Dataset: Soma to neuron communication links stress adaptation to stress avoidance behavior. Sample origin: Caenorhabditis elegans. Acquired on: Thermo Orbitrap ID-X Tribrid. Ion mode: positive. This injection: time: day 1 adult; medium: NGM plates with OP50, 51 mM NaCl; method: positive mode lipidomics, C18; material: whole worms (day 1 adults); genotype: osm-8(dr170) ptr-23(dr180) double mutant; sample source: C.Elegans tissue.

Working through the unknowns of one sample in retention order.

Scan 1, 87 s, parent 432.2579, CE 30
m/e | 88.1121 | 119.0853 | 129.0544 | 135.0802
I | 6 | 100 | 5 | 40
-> Fragments with one fitting formula: 135.0802 C9H11O+, 129.0544 C6H9O3+, 119.0853 C9H11+, 88.1121 C5H14N+. No confident formula. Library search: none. The spectrum may be mixed.

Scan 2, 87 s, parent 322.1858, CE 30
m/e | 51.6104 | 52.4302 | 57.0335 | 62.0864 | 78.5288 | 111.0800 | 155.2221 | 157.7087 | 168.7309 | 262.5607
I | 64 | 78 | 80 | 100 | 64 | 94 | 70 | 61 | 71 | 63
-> Best ion formula, uncertain: C14H28NO7+. This ion alone may not settle the call. Much of the strong signal is not assigned to this ion. The spectrum may be mixed.

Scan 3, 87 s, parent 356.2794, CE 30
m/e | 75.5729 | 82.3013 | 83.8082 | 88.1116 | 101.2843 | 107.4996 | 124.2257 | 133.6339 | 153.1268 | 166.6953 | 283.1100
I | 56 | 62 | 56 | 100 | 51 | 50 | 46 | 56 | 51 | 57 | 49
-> Best ion formula, uncertain: C20H38NO4+. Much of the strong signal is not assigned to this ion. The spectrum may be mixed.

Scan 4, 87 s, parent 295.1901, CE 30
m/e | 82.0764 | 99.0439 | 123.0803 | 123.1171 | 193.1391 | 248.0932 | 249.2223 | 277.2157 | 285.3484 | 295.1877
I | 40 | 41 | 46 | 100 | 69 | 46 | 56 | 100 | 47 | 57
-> Ion formula C17H27O4+; adduct and structure open. This scan alone may not settle the call. The spectrum may be mixed.

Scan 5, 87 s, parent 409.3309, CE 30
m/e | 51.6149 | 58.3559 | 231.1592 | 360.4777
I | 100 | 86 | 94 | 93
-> Best ion formula, uncertain: C25H45O4+. This scan alone may not settle the call. Much of the strong signal is not assigned to this ion. The spectrum may be mixed.

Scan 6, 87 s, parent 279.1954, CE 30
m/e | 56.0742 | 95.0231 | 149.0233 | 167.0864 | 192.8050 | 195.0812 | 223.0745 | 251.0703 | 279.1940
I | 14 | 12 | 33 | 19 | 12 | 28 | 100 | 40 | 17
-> Ion formula C17H27O3+; adduct and structure open. This scan alone may not settle the call. Much of the strong signal is not assigned to this ion. The spectrum may be mixed.

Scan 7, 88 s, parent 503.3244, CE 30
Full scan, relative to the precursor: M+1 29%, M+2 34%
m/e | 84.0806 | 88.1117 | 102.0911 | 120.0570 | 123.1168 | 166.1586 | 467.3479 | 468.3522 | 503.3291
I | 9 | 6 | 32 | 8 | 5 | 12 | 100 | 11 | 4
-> Precursor loses HCl to 467.3479. Fragments with one fitting formula: 166.1586 C11H20N+, 102.0911 C5H12NO+, 88.1117 C5H14N+, 84.0806 C5H10N+. Ranked ion formulas (unconfirmed): C26H48ClN2O5+ (score 0.17, explains 86%). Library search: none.

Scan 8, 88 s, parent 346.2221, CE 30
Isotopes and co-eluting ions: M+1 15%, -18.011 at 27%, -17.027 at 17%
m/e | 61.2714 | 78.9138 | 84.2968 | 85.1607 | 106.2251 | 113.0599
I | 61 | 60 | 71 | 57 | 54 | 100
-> Ion formula C17H32NO6+; adduct and structure open. This scan alone may not settle the call. Much of the strong signal is not assigned to this ion.
